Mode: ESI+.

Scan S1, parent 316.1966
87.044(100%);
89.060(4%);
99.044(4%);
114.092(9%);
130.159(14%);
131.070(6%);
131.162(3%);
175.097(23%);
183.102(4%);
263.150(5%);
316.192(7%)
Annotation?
Tentative composition C12H30NO8+. Estimated probability 0.58. tR 2.7 min.
Candidates for C12H26O8 [M+NH4]+, with the chance of each: OCCOCCOCCOCC(O)OCCOCCO 0.13 | OCCOCCOCCOCCOCCOCC(O)O 0.07 | OCCOCCOCCOOCCOCCOCCO 0.05 | OCCOCCOCCOCCOCCOCCOO 0.03 | not listed 0.72
Fragment ions: m/z 87.044 C4H7O2+ | m/z 89.060 C4H9O2+ | m/z 131.070 C6H11O3+ | m/z 263.150 C12H23O6+

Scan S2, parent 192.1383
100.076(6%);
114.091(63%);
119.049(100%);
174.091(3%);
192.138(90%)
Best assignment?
[M+H]+ of C12H17NO; a weak lead is DEET, CCN(CC)C(=O)c1cccc(C)c1 or something close to it. Likely class: Benzene and substituted derivatives. Estimated probability 0.60. tR 2.7 min.
Candidates for C12H17NO [M+H]+, with the chance of each: DEET, CCN(CC)C(=O)c1cccc(C)c1 0.46 | N,N-diethyl-4-methylbenzamide, CCN(CC)C(=O)c1ccc(C)cc1 0.04 | not listed 0.50
Fragment ions: m/z 100.076 C5H10NO+ | m/z 114.091 C6H12NO+ | m/z 119.049 C8H7O+ | m/z 192.138 C12H18NO+ precursor

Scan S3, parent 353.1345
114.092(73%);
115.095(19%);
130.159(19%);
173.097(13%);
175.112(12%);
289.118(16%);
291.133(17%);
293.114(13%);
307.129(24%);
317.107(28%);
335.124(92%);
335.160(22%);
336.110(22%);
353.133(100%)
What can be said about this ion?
Tentative composition C16H21N2O7+. Estimated probability 0.88. tR 2.7 min.
Fragment ions: m/z 114.092 C6H12NO+ | m/z 173.097 C12H13O+ | m/z 175.112 C12H15O+ | m/z 289.118 C15H17N2O4+ | m/z 293.114 C14H17N2O5+ | m/z 307.129 C15H19N2O5+ | m/z 335.124 C16H19N2O6+ | m/z 353.133 C16H21N2O7+ precursor

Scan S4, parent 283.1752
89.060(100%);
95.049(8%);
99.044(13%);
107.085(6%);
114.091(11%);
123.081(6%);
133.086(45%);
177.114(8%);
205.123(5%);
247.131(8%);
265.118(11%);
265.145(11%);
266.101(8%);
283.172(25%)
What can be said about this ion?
Tentatively Hexaethylene glycol, OCCOCCOCCOCCOCCOCCO (C12H26O7, [M+H]+). Estimated probability 0.59. tR 2.6 min.
Candidates for C12H26O7 [M+H]+, with the chance of each: Hexaethylene glycol, OCCOCCOCCOCCOCCOCCO 0.59 | not listed 0.41
Fragment ions: m/z 89.060 C4H9O2+ | m/z 95.049 C6H7O+ | m/z 99.044 C5H7O2+ | m/z 107.085 C8H11+ | m/z 123.081 C8H11O+ | m/z 133.086 C6H13O3+

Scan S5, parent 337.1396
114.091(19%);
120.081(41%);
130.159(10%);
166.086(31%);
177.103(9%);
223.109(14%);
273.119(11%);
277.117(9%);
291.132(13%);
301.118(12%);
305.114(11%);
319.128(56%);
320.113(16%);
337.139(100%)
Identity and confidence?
Ion C16H21N2O6+, likely [M+H]+ of C16H20N2O6; structure open. Estimated probability 0.84. tR 2.6 min.
Candidates for C16H20N2O6 [M+H]+, with the chance of each: O=C(O)CCCC(=O)NCC(=O)NC(Cc1ccccc1)C(=O)O (in silico) 0.14 | not listed 0.86
Fragment ions: m/z 114.091 C6H12NO+ | m/z 120.081 C8H10N+ | m/z 166.086 C9H12NO2+ | m/z 177.103 C10H13N2O+ | m/z 223.109 C11H15N2O3+ | m/z 301.118 C16H17N2O4+ | m/z 305.114 C15H17N2O5+ | m/z 320.113 C16H18NO6+ | m/z 337.139 C16H21N2O6+ precursor

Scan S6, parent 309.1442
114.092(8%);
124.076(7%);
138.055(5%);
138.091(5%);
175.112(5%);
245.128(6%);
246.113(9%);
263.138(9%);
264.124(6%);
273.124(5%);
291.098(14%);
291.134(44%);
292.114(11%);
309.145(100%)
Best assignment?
Tentative composition C15H21N2O5+. Estimated probability 0.63. tR 2.8 min.
Fragment ions: m/z 114.092 C6H12NO+ | m/z 124.076 C7H10NO+ | m/z 138.055 C7H8NO2+ | m/z 138.091 C8H12NO+ | m/z 175.112 C12H15O+ | m/z 245.128 C14H17N2O2+ | m/z 246.113 C14H16NO3+ | m/z 264.124 C14H18NO4+ | m/z 273.124 C15H17N2O3+ | m/z 291.134 C15H19N2O4+ | m/z 309.145 C15H21N2O5+ precursor

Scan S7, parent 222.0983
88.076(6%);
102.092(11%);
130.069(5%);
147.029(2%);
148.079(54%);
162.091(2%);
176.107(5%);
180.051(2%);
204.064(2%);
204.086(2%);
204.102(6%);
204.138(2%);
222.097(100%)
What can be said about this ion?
Tentative composition C9H20NOS2+. The call may need more than this one scan. Estimated probability 0.68. tR 2.6 min.
Candidates for C9H19NOS2 [M+H]+, with the chance of each: CC(O)CN1CC(C)SSC(C)C1 (in silico) 0.11 | not listed 0.89
Fragment ions: m/z 88.076 C4H10NO+ | m/z 102.092 C5H12NO+ | m/z 130.069 C6H12NS+ | m/z 148.079 C6H14NOS+ | m/z 222.097 C9H20NOS2+ precursor

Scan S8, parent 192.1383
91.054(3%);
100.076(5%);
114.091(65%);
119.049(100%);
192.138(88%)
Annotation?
[M+H]+ of C12H17NO; a weak lead is DEET, CCN(CC)C(=O)c1cccc(C)c1 or something close to it. Likely class: Benzene and substituted derivatives. Estimated probability 0.60. tR 2.6 min.
Candidates for C12H17NO [M+H]+, with the chance of each: DEET, CCN(CC)C(=O)c1cccc(C)c1 0.46 | N,N-diethyl-4-methylbenzamide, CCN(CC)C(=O)c1ccc(C)cc1 0.04 | not listed 0.50
Fragment ions: m/z 100.076 C5H10NO+ | m/z 114.091 C6H12NO+ | m/z 119.049 C8H7O+ | m/z 192.138 C12H18NO+ precursor

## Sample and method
Source given for the study: environmental samples
Mass spectrometer: Q Exactive
Study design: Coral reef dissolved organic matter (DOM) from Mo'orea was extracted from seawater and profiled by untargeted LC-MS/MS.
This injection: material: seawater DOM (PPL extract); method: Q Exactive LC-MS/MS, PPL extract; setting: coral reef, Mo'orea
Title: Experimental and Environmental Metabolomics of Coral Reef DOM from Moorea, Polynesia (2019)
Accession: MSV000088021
